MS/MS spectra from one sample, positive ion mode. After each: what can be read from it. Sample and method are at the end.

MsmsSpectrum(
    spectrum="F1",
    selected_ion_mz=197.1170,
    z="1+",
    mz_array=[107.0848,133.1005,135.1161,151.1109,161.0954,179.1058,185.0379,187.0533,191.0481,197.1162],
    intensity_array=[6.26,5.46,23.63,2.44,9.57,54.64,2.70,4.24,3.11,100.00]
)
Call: [M+H]+ of C11H16O3; a weak lead is Loliolide, CC1(C)CC(O)CC2(C)OC(=O)C=C12 or something close to it. (p = 0.54). It comes off at 239 s.
Ranked candidates for C11H16O3 [M+H]+: Loliolide, CC1(C)CC(O)CC2(C)OC(=O)C=C12 (0.42); something else (0.58)
Peak assignments: 107.0848 C8H11+ loss of C3H6O3; 133.1005 C10H13+ loss of CH2O2 + H2O; 135.1161 C10H15+ loss of CH2O3; 151.1109 C10H15O+ loss of CH2O2; 161.0954 C11H13O+ loss of 2 H2O; 179.1058 C11H15O2+ loss of H2O; 197.1162 C11H17O3+ (precursor)

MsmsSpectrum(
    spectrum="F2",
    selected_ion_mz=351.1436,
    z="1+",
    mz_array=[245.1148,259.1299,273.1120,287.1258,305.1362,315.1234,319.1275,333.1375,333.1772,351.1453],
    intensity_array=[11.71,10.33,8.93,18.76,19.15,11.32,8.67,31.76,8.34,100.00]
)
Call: Neutral losses: CH2O2 to 305.1362, CH2O2 + H2O to 287.1258. No confident formula. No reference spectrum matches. It comes off at 239 s.

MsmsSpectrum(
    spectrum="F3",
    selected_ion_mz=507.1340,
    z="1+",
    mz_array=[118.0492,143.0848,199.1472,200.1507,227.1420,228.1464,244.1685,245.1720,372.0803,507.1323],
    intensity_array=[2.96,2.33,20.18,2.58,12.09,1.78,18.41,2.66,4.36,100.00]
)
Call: Small ions: 143.0848 C11H11+, 118.0492 C4H8NO3+. No confident formula. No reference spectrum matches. It comes off at 240 s.

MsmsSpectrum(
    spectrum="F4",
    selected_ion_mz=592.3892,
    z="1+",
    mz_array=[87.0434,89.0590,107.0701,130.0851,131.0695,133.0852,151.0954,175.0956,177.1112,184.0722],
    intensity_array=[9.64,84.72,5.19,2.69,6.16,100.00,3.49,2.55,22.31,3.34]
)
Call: Ion C26H58NO13+, likely [M+NH4]+ of C26H54O13; structure open. Class: Organooxygen compounds. (p = 0.75). It comes off at 242 s.
Ranked candidates for C26H54O13 [M+NH4]+: CCOCCOCCOCCOCCOCCOCCOCCOCCOCCOCCOCCOCCO (0.43); OCCOCCOCCOCCOCCOCCCCOCCOCCOCCOCCOCCOCCO (0.05); something else (0.52)
Peak assignments: 87.0434 C4H7O2+; 89.0590 C4H9O2+; 107.0701 C4H11O3+; 131.0695 C6H11O3+; 133.0852 C6H13O3+; 177.1112 C8H17O4+

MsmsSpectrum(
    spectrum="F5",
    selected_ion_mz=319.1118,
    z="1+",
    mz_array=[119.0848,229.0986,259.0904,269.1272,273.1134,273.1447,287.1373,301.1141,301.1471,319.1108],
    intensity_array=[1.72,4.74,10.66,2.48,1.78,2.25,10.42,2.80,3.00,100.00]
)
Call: Neutral losses: C2H4O2 to 259.0904. Small ions: 119.0848 C9H11+. No confident formula. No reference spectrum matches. It comes off at 242 s.

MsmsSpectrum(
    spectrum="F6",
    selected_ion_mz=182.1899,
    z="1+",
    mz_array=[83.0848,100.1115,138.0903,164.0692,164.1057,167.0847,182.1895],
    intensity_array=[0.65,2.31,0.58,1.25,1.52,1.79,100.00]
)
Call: Best ion formula, uncertain: C12H24N+. It comes off at 244 s.

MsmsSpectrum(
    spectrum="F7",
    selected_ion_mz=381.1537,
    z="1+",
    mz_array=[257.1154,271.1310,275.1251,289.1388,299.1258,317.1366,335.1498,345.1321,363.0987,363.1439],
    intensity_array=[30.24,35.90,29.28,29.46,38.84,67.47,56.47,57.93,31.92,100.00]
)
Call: Neutral losses: 2 H2O to 345.1321, CH2O2 + H2O to 317.1366. No confident formula. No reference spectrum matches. It comes off at 247 s.

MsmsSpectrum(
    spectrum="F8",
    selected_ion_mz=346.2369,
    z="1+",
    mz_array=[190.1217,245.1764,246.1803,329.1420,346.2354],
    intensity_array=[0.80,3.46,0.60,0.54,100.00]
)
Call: Best ion formula, uncertain: C21H32NO3+. (p = 0.68). It comes off at 249 s.
Peak assignments: 190.1217 C12H16NO+; 245.1764 C16H23NO+•; 346.2354 C21H32NO3+ (precursor)

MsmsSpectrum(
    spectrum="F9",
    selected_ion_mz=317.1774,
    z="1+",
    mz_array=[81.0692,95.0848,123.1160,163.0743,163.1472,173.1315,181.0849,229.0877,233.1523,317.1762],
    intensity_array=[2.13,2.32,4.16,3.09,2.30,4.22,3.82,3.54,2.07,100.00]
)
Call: Candidate ion formulas, none certain: C16H29O4S+ (score 0.65, explains 96%). If right, neutral C16H28O4S, [M+H]+. Under C16H29O4S+: main product ions: 233.1523 C15H21O2+, 229.0877 C11H17O3S+, 181.0849 C10H13O3+, 173.1315 C13H17+, 163.1472 C12H19+, 163.0743 C10H11O2+, 123.1160 C9H15+, 95.0848 C7H11+, 81.0692 C6H9+. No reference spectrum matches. It comes off at 251 s.

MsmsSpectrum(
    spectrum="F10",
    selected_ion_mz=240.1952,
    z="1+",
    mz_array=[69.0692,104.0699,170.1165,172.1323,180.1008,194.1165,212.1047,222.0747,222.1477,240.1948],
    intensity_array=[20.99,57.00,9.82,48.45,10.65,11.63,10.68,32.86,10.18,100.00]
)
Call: Ion C14H26NO2+, likely [M+H]+ of C14H25NO2; structure open. (p = 0.81). It comes off at 254 s.
Ranked candidates for C14H25NO2 [M+H]+: CC(C)=CCN(CC=C(C)C)CCCC(=O)O (in silico) (0.11); something else (0.89)
Peak assignments: 69.0692 C5H9+; 104.0699 C4H10NO2+; 170.1165 C9H16NO2+ loss of C5H10; 172.1323 C9H18NO2+ loss of C5H8; 240.1948 C14H26NO2+ (precursor)

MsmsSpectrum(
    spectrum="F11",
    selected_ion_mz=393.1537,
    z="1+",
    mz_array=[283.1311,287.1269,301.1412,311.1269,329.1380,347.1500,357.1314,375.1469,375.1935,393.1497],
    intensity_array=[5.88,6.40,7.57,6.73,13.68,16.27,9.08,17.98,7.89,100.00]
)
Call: Neutral losses: 2 H2O to 357.1314. No confident formula. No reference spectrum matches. It comes off at 254 s.

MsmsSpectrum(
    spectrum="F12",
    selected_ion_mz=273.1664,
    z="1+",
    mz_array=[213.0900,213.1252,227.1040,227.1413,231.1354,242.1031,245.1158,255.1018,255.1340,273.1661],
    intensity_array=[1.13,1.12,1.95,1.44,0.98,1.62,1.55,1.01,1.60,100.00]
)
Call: Best ion formula, uncertain: C12H26NaO5+. This ion alone may not settle the call. It comes off at 256 s.

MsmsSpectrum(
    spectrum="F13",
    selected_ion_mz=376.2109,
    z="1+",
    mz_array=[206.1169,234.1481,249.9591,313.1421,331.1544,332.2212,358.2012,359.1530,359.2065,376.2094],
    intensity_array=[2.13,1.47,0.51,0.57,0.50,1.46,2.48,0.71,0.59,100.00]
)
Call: Ion C21H30NO5+, likely [M+H]+ of C21H29NO5; structure open. (p = 0.77). It comes off at 260 s.
Ranked candidates for C21H29NO5 [M+H]+: CCC1C2C(CCCN3C(C4CCC(=O)O4)CCC23)OC12C=C(C)C(=O)O2 (0.46); something else (0.54)
Peak assignments: 206.1169 C12H16NO2+; 234.1481 C14H20NO2+; 313.1421 C19H21O4+ loss of C2H9NO; 332.2212 C20H30NO3+ loss of CO2; 376.2094 C21H30NO5+ (precursor)

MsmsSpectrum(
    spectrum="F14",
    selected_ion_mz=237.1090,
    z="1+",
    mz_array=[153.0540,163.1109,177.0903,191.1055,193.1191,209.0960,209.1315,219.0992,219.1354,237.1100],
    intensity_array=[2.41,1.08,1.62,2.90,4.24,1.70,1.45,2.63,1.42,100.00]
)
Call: Neutral losses: CO2 to 193.1191. No confident formula. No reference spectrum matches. It comes off at 261 s.

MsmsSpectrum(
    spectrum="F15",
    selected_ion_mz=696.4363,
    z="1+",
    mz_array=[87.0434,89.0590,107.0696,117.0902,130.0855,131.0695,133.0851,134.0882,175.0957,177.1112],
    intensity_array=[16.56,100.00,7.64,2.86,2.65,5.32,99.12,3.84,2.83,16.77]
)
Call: [M+NH4]+ of C30H62O16, probably HO-PEG15-OH, OCCOCCOCCOCCOCCOCCOCCOCCOCCOCCOCCOCCOCCOCCOCCO. Class: Organooxygen compounds. (p = 0.89). It comes off at 264 s.
Ranked candidates for C30H62O16 [M+NH4]+: HO-PEG15-OH, OCCOCCOCCOCCOCCOCCOCCOCCOCCOCCOCCOCCOCCOCCOCCO (0.89); something else (0.11)
Peak assignments: 87.0434 C4H7O2+; 89.0590 C4H9O2+; 107.0696 C4H11O3+; 131.0695 C6H11O3+; 133.0851 C6H13O3+; 177.1112 C8H17O4+

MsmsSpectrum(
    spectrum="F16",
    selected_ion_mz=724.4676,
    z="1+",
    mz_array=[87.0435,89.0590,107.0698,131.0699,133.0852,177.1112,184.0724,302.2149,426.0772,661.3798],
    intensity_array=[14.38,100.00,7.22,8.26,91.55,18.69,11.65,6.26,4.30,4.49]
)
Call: Best ion formula, uncertain: C32H70NO16+. (p = 0.59). It comes off at 266 s.
Ranked candidates for C32H66O16 [M+NH4]+: OCCOCCOCCOCCOCCOCCOCCOCCCCOCCOCCOCCOCCOCCOCCOCCO (in silico) (0.11); CCOCCOCCOCCOCCOCCOCCOCCOCCOCCOCCOCCOCCOCCOCCOCCO (0.04); something else (0.85)
Peak assignments: 87.0435 C4H7O2+; 89.0590 C4H9O2+; 107.0698 C4H11O3+; 131.0699 C6H11O3+; 133.0852 C6H13O3+; 177.1112 C8H17O4+; 184.0724 C9H12O4+•

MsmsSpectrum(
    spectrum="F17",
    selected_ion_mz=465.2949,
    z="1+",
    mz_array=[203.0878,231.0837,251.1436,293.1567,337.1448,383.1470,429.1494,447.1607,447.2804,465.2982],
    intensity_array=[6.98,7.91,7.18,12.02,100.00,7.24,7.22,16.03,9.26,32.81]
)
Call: Composition C25H41N2O6+; not identified further. A better scan would help confirm this. It comes off at 271 s.

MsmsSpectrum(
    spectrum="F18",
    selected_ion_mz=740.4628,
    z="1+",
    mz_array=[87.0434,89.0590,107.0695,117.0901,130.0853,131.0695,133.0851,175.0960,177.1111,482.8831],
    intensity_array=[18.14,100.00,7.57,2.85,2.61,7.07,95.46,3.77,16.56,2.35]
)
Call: [M+NH4]+ of C32H66O17, probably HO-PEG16-OH, OCCOCCOCCOCCOCCOCCOCCOCCOCCOCCOCCOCCOCCOCCOCCOCCO. Class: Organooxygen compounds. (p = 0.84). It comes off at 272 s.
Ranked candidates for C32H66O17 [M+NH4]+: HO-PEG16-OH, OCCOCCOCCOCCOCCOCCOCCOCCOCCOCCOCCOCCOCCOCCOCCOCCO (0.84); something else (0.16)
Peak assignments: 87.0434 C4H7O2+; 89.0590 C4H9O2+; 107.0695 C4H11O3+; 131.0695 C6H11O3+; 133.0851 C6H13O3+; 177.1111 C8H17O4+

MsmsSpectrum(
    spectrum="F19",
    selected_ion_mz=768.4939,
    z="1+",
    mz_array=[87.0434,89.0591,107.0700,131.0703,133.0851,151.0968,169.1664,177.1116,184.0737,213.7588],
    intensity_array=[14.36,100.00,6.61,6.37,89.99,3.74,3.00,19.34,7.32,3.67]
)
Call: Ion C34H74NO17+, likely [M+NH4]+ of C34H70O17; structure open. Class: Organooxygen compounds. (p = 0.89). It comes off at 272 s.
Ranked candidates for C34H70O17 [M+NH4]+: CCC(CO)(COCCOCCOCCOCCOCCOCCOCCO)COCCOCCOCCOCCOCCOCCOCCO (in silico) (0.07); CCC(COCCOCCOCCOCCO)(COCCOCCOCCOCCOCCO)COCCOCCOCCOCCOCCO (in silico) (0.04); something else (0.89)
Peak assignments: 87.0434 C4H7O2+; 89.0591 C4H9O2+; 107.0700 C4H11O3+; 131.0703 C6H11O3+; 133.0851 C6H13O3+; 177.1116 C8H17O4+; 184.0737 C12H10NO+

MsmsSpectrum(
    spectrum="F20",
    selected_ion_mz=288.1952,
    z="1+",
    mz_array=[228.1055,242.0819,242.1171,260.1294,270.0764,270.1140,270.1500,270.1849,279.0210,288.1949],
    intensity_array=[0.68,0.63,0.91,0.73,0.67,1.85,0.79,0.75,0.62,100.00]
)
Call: Best ion formula, uncertain: C18H26NO2+. It comes off at 273 s.

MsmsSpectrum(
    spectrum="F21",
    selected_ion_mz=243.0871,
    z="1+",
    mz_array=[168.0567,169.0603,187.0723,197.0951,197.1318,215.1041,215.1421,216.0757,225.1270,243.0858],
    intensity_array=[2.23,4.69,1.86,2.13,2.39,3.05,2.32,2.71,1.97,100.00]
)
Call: Composition C12H11N4O2+; not identified further. A better scan would help confirm this. It comes off at 274 s.

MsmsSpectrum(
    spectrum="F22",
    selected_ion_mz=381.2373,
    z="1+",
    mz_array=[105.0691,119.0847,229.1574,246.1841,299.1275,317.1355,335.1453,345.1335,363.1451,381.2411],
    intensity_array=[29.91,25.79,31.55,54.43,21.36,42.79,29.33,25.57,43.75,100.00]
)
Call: Small ions: 119.0847 C9H11+, 105.0691 C8H9+. No confident formula. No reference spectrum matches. It comes off at 275 s.

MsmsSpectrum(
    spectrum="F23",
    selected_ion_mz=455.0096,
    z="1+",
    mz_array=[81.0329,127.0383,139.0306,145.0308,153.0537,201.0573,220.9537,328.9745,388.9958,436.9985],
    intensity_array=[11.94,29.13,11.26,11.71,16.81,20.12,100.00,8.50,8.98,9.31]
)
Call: Small ions: 153.0537 C8H9O3+, 127.0383 C6H7O3+, 81.0329 C5H5O+. No confident formula. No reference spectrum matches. It comes off at 275 s.

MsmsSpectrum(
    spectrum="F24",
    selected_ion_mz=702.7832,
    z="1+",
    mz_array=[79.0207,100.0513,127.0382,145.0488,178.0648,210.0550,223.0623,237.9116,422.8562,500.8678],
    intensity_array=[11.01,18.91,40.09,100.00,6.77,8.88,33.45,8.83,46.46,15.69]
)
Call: Small ions: 145.0488 C6H9O4+, 127.0382 C6H7O3+. No confident formula. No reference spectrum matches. It comes off at 276 s.

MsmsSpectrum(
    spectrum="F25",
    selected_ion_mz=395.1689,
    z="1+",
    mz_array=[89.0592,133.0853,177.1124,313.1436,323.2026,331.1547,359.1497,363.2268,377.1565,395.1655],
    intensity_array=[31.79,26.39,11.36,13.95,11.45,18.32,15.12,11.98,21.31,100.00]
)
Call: Composition C20H27O8+; not identified further. A better scan would help confirm this. It comes off at 276 s.

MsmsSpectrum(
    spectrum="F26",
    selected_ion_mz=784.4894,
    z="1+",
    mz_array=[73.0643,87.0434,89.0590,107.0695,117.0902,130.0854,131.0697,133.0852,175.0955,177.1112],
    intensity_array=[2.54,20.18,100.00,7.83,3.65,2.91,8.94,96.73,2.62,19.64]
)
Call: [M+NH4]+ of C34H70O18, probably HO-PEG17-OH, OCCOCCOCCOCCOCCOCCOCCOCCOCCOCCOCCOCCOCCOCCOCCOCCOCCO. Class: Organooxygen compounds. (p = 0.87). It comes off at 278 s.
Ranked candidates for C34H70O18 [M+NH4]+: HO-PEG17-OH, OCCOCCOCCOCCOCCOCCOCCOCCOCCOCCOCCOCCOCCOCCOCCOCCOCCO (0.87); something else (0.13)
Peak assignments: 87.0434 C4H7O2+; 89.0590 C4H9O2+; 107.0695 C4H11O3+; 131.0697 C6H11O3+; 133.0852 C6H13O3+; 177.1112 C8H17O4+

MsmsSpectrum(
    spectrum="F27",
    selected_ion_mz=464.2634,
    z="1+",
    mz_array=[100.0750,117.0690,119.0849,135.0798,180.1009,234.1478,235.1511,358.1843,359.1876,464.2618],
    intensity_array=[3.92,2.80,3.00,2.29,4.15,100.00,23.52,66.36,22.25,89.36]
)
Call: Best ion formula, uncertain: C25H38NO7+. (p = 0.54). It comes off at 278 s.
Peak assignments: 180.1009 C10H14NO2+; 234.1478 C14H20NO2+; 358.1843 C17H28NO7+; 464.2618 C25H38NO7+ (precursor)

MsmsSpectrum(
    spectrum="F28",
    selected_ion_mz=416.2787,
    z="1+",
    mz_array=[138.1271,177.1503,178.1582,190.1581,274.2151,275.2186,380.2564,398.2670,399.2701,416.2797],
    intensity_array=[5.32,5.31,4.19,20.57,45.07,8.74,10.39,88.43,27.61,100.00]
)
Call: Neutral losses: H2O to 398.2670, 2 H2O to 380.2564. Small ions: 138.1271 C9H16N+. No confident formula. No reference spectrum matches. It comes off at 280 s.

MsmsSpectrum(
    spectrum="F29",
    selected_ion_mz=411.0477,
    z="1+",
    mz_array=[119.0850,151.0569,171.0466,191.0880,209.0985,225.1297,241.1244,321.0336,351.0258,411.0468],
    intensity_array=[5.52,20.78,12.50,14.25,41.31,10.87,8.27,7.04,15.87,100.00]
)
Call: Neutral losses: C2H4O2 to 351.0258. Small ions: 119.0850 C9H11+. Candidate ion formulas, none certain: C16H20BrN4O2S+ (score 0.29, explains 82%). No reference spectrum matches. It comes off at 281 s.

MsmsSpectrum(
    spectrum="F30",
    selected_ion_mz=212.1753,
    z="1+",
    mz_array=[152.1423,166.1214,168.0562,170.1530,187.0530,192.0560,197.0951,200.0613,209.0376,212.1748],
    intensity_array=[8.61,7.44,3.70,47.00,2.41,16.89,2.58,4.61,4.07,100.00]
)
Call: Best ion formula, uncertain: C11H22N3O+. (p = 0.63). It comes off at 282 s.
Peak assignments: 152.1423 C10H18N+ loss of CH4N2O; 166.1214 C10H16NO+ loss of CH6N2; 170.1530 C10H20NO+ loss of CH2N2; 212.1748 C11H22N3O+ (precursor)

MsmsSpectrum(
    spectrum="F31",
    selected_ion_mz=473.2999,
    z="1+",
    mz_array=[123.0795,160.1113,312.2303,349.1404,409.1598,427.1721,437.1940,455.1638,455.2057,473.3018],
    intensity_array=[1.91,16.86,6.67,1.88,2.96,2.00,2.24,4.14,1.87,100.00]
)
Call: Small ions: 160.1113 C11H14N+, 123.0795 C8H11O+. Candidate ion formulas, none certain: C27H41N2O5+ (score 0.14, explains 54%). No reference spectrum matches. It comes off at 283 s.

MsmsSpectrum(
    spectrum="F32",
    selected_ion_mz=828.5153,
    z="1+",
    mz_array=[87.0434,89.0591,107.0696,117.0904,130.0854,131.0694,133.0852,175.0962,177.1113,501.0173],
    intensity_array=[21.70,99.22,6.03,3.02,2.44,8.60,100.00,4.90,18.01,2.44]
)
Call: Tentatively OCCOCCOCCOCCOCCOCCOCCOCCOCCOCCOCCOCCOCCOCCOCCOCCOCCOCCO (C36H74O19, [M+NH4]+). Class: Organooxygen compounds. (p = 0.69). It comes off at 284 s.
Ranked candidates for C36H74O19 [M+NH4]+: OCCOCCOCCOCCOCCOCCOCCOCCOCCOCCOCCOCCOCCOCCOCCOCCOCCOCCO (0.69); something else (0.31)
Peak assignments: 87.0434 C4H7O2+; 89.0591 C4H9O2+; 107.0696 C4H11O3+; 131.0694 C6H11O3+; 133.0852 C6H13O3+; 175.0962 C8H15O4+; 177.1113 C8H17O4+

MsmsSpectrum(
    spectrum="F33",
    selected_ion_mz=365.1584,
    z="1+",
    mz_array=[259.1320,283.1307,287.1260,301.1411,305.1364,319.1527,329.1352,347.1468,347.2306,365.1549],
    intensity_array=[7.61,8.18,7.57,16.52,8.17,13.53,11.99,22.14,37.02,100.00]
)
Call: Ion C19H25O7+, likely [M+H]+ of C19H24O7; structure open. (p = 0.94). It comes off at 286 s.
Peak assignments: 259.1320 C16H19O3+; 283.1307 C18H19O3+ loss of CH6O4; 287.1260 C17H19O4+ loss of C2H6O3; 301.1411 C18H21O4+ loss of CH2O2 + H2O; 305.1364 C17H21O5+ loss of C2H4O2; 319.1527 C18H23O5+ loss of CH2O2; 329.1352 C19H21O5+ loss of 2 H2O; 347.1468 C19H23O6+ loss of H2O; 365.1549 C19H25O7+ (precursor)

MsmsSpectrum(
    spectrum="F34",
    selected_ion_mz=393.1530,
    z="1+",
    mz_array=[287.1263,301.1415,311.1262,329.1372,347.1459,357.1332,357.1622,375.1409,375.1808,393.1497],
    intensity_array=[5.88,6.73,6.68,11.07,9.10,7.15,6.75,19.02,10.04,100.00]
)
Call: Neutral losses: H2O to 375.1409, CH2O2 to 347.1459. No confident formula. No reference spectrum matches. It comes off at 287 s.

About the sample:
Source given for the study: environmental samples
Mass spectrometer: LTQ Orbitrap Elite
Study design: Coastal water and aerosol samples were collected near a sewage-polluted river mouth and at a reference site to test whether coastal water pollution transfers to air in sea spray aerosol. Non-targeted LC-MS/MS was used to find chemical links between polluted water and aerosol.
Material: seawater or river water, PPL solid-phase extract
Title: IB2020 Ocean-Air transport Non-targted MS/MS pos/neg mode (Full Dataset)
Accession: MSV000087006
